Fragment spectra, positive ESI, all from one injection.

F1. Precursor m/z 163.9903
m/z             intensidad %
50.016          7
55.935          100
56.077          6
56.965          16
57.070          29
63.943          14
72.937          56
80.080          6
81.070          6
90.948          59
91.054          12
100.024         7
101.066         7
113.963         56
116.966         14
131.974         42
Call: Reads as inorganic or metal-containing ion. RT 9.7 min.

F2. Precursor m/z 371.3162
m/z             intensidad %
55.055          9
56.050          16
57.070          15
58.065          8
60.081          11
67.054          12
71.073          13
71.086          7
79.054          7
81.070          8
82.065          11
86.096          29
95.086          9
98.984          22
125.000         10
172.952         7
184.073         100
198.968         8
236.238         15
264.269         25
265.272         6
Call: Small ions: 95.086 C7H11+, 86.096 C5H12N+, 82.065 C5H8N+, 81.070 C6H9+, 79.054 C6H7+, 71.086 C5H11+, 67.054 C5H7+, 60.081 C3H10N+, 58.065 C3H8N+, 57.070 C4H9+, 56.050 C3H6N+, 55.055 C4H7+. RT 13.3 min.

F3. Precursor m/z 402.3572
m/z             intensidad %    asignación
56.965          6
57.070          11              C4H9+
86.096          4               C5H12N+
184.073         6
283.263         100             C18H35O2+ loss of C5H13NO2
284.267         16
402.357         78              precursor
Call: [M]+ of C23H48NO4; a weak lead is 2-hexadecanoyloxyethyl-bis(2-hydroxyethyl)-methylazanium, CCCCCCCCCCCCCCCC(=O)OCC[N+](C)(CCO)CCO or something close to it. RT 11.5 min.
Structure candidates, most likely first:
2-hexadecanoyloxyethyl-bis(2-hydroxyethyl)-methylazanium, CCCCCCCCCCCCCCCC(=O)OCC[N+](C)(CCO)CCO as [M]+ 67%
2-[2-[2-(methylamino)ethoxy]ethoxy]ethyl hexadecanoate, CCCCCCCCCCCCCCCC(=O)OCCOCCOCCNC as [M+H]+ 5%
other 28%

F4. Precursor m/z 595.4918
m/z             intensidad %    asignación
55.055          100             C4H7+
57.070          13              C4H9+
67.054          100             C5H7+
69.070          58              C5H9+
79.054          48              C6H7+
81.070          61              C6H9+
83.085          15              C6H11+
91.054          26              C7H7+
91.924          13
93.070          31              C7H9+
95.086          17              C7H11+
97.065          10              C6H9O+
97.101          9               C7H13+
109.101         14              C8H13+
119.085         9               C9H11+
121.101         28              C9H13+
123.117         9               C9H15+
139.112         26              C9H15O+
203.128         15              C10H19O4+
435.347         12              C27H47O4+ loss of C9H20O2
577.481         64              C36H65O5+ loss of H2O
578.490         11              C36H66O5+•
Call: Best ion formula, uncertain: C36H67O6+. RT 13.4 min.

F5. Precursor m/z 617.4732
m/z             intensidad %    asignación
56.006          3
337.234         9               C18H34NaO4+
339.250         25              C18H36NaO4+
617.474         100             precursor
Call: Best ion formula, uncertain: C36H66NaO6+. RT 13.4 min.

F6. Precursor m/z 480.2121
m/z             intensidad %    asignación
53.039          5               C4H5+
79.054          22              C6H7+
80.050          7               C5H6N+
81.057          29
95.049          15              C6H7O+
96.081          17              C6H10N+
106.065         22              C7H8N+
134.060         10              C8H8NO+
152.071         22              C8H10NO2+
194.082         51              C10H12NO3+
210.092         4
279.054         5
287.139         64              C16H19N2O3+ loss of C10H11NO3
299.139         100             C17H19N2O3+ loss of C9H11NO3
300.142         10
353.867         5
480.214         54              precursor
Call: C26H30N3O6+; most likely C26H29N3O6 as [M+H]+. No structure assigned. Class: Tetrapyrroles and derivatives. RT 10.6 min.
Structure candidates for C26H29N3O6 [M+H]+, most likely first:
C=CC1=C(C)C(=Cc2[nH]c(Cc3[nH]c(C=O)c(C)c3CCC(=O)O)c(CCC(=O)O)c2C)NC1=O 22%
C=CC1=C(C)C(=O)NC1=Cc1[nH]c(Cc2[nH]c(C=O)c(C)c2CCC(=O)O)c(CCC(=O)O)c1C 18%
other 60%

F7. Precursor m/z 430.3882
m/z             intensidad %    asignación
57.070          12              C4H9+
311.294         100             C20H39O2+ loss of C5H13NO2
312.298         15
430.389         75              precursor
Call: Best ion formula, uncertain: C25H52NO4+. RT 12.5 min.
Structure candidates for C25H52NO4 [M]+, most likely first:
bis(2-hydroxyethyl)-methyl-(2-octadecanoyloxyethyl)azanium, CCCCCCCCCCCCCCCCCC(=O)OCC[N+](C)(CCO)CCO 45%
other 55%

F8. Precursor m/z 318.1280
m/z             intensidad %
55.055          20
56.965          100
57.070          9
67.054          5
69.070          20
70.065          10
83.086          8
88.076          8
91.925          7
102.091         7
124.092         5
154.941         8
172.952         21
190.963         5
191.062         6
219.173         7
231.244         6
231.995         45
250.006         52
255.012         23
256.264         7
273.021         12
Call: Small ions: 102.091 C5H12NO+, 88.076 C4H10NO+, 83.086 C6H11+, 70.065 C4H8N+, 69.070 C5H9+, 67.054 C5H7+, 57.070 C4H9+, 55.055 C4H7+. RT 10.9 min.

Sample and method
Species: Homo sapiens
Mass spectrometer: Q Exactive
Study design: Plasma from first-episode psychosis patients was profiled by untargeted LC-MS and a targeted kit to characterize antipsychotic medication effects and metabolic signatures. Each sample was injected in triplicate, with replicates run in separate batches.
Material: plasma
Clinical group: first episode psychosis
Project: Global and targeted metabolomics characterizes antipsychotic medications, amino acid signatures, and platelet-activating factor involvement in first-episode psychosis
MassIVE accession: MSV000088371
